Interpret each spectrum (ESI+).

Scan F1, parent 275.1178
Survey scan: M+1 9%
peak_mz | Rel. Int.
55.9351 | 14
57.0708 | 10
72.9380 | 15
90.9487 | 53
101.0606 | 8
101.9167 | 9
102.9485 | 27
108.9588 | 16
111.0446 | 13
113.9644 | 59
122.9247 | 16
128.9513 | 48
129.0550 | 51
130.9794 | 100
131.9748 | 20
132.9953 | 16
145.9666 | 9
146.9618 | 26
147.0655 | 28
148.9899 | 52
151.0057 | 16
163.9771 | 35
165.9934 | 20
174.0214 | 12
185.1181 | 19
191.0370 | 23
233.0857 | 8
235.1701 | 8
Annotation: Likely iron adduct ion: FeC11H25NO3+. Eluted at 1913 s. Energy setting: 30.

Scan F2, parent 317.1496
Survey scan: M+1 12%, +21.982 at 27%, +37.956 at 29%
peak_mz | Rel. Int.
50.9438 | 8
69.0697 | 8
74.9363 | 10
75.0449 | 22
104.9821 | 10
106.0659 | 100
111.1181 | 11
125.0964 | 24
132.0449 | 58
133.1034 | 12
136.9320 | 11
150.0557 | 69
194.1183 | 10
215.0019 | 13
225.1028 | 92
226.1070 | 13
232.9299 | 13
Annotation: Likely formula C17H20N2O4 ([M+H]+, ion C17H21N2O4+). Eluted at 1913 s. Energy setting: 30.
Candidates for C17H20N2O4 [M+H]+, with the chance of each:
Nc1ccc(Cc2ccc(NC(=O)OCC(O)CO)cc2)cc1 (in silico): 18%
none of these: 82%
Fragment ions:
m/z 225.1028 C14H13N2O+ (C3H8O3 lost)
m/z 194.1183 C11H16NO2+
m/z 150.0557 C8H8NO2+
m/z 132.0449 C8H6NO+
m/z 125.0964 C8H13O+
m/z 111.1181 C8H15+
m/z 106.0659 C7H8N+
m/z 75.0449 C3H7O2+
m/z 69.0697 C5H9+

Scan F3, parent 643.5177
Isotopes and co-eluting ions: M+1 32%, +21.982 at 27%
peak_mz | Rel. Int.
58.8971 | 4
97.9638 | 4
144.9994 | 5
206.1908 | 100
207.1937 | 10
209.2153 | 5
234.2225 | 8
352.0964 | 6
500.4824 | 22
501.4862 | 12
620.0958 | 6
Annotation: Best ion formula, uncertain: C36H72N2O5P+. This ion alone may not settle the call. Eluted at 1915 s. Energy setting: 30.
Fragment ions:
m/z 234.2225 C16H28N+
m/z 206.1908 C14H24N+

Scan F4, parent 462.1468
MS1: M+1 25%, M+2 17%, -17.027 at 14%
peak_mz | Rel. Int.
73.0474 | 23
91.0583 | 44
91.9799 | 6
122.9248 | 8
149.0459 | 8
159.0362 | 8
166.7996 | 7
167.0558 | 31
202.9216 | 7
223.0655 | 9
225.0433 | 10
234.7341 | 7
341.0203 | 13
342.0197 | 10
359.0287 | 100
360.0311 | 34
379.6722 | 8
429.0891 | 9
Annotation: Reads as siloxane background ion. Eluted at 1917 s. Energy setting: 30.

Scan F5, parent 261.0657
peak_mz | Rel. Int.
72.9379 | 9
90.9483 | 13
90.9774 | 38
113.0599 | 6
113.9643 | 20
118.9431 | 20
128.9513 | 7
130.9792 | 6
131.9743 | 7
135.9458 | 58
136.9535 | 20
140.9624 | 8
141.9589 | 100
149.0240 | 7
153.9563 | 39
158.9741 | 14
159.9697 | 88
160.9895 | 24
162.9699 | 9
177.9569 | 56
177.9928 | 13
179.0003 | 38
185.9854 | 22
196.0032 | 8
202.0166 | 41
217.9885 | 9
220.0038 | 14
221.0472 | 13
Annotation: Likely iron adduct ion: FeC9H19NO4+. Eluted at 1919 s. Energy setting: 30.

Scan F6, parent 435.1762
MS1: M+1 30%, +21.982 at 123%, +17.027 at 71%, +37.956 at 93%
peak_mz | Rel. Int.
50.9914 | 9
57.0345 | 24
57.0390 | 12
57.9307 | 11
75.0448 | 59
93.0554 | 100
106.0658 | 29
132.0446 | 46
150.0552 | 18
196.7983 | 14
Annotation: Best ion formula, uncertain: C21H27N2O8+. Eluted at 1921 s. Energy setting: 30.
Candidates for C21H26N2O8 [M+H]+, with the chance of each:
O=C(Nc1ccc(Cc2ccc(NC(=O)OCC(O)CO)cc2)cc1)OCC(O)CO (in silico): 18%
none of these: 82%
Fragment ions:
m/z 150.0552 C8H8NO2+
m/z 132.0446 C8H6NO+
m/z 106.0658 C7H8N+
m/z 93.0554 C3H9O3+
m/z 75.0448 C3H7O2+
m/z 57.0345 C3H5O+

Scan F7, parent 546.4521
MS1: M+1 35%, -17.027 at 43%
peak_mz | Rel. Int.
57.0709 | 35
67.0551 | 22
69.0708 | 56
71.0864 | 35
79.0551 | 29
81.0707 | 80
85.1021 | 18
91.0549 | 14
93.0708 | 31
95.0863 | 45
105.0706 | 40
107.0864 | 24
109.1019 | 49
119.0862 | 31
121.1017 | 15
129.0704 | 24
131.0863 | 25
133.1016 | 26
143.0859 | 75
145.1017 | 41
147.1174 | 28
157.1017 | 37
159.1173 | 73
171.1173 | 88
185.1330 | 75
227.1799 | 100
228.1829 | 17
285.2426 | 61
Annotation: Best ion formula, uncertain: C34H60NO4+. This ion alone may not settle the call. Eluted at 1925 s. Energy setting: 30.
Fragment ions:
m/z 285.2426 C17H33O3+
m/z 227.1799 C17H23+
m/z 185.1330 C14H17+
m/z 171.1173 C13H15+
m/z 159.1173 C12H15+
m/z 157.1017 C12H13+
m/z 147.1174 C11H15+
m/z 145.1017 C11H13+
m/z 143.0859 C11H11+
m/z 133.1016 C10H13+
m/z 131.0863 C10H11+
m/z 129.0704 C10H9+
m/z 121.1017 C9H13+
m/z 119.0862 C9H11+
m/z 109.1019 C8H13+
m/z 107.0864 C8H11+
m/z 105.0706 C8H9+
m/z 95.0863 C7H11+
m/z 93.0708 C7H9+
m/z 91.0549 C7H7+
m/z 85.1021 C6H13+
m/z 81.0707 C6H9+
m/z 79.0551 C6H7+
m/z 71.0864 C5H11+
m/z 69.0708 C5H9+
m/z 67.0551 C5H7+
m/z 57.0709 C4H9+

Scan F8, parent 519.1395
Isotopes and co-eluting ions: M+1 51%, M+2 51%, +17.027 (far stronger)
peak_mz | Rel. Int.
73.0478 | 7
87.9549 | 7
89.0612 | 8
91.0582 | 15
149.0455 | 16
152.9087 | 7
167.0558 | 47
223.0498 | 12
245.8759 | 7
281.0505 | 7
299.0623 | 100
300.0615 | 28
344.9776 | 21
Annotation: Reads as siloxane background ion. Eluted at 1930 s. Energy setting: 30.

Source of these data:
Organism listed for the study: Reticulitermes speratus
Instrument: Q Exactive
Run details: isolate: SMC_MT552; organism: Reticulitermes speratus; tissue: Soldier midgut content
